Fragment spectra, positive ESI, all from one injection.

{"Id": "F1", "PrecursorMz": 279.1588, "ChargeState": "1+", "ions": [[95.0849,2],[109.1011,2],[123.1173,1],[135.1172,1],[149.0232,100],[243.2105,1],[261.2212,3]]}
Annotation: Likely formula C16H22O4 ([M+H]+, ion C16H23O4+). Confidence 0.99. Elutes at 3.7 min.
Annotated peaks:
149.0232 C8H5O3+ (C8H18O lost)
Chance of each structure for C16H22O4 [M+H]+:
Dibutyl phthalate, CCCCOC(=O)c1ccccc1C(=O)OCCCC, p=0.30
Diisobutyl phthalate, CC(C)COC(=O)c1ccccc1C(=O)OCC(C)C, p=0.07
MEHP, CCCCC(CC)COC(=O)c1ccccc1C(=O)O, p=0.05
not listed, p=0.58

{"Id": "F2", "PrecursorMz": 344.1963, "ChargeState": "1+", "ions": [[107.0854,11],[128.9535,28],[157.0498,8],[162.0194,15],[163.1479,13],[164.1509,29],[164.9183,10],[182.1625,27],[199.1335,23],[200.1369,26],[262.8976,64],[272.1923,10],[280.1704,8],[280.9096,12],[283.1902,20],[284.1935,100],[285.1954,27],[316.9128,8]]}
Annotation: Fragments with one fitting formula: 163.1479 C12H19+, 107.0854 C8H11+. No formula scored well. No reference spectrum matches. Elutes at 3.7 min.

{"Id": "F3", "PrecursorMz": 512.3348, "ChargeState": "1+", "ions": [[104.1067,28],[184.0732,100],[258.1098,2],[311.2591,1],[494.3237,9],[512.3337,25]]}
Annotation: Tentatively the lipid LPC 16:0;O (C24H50NO8P, [M+H]+). Confidence 0.99. Elutes at 3.5 min.
Annotated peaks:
104.1067 C5H14NO+
184.0732 C5H15NO4P+
494.3237 C24H49NO7P+ (H2O lost)
512.3337 C24H51NO8P+ (precursor)

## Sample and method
Organism: Homo sapiens
This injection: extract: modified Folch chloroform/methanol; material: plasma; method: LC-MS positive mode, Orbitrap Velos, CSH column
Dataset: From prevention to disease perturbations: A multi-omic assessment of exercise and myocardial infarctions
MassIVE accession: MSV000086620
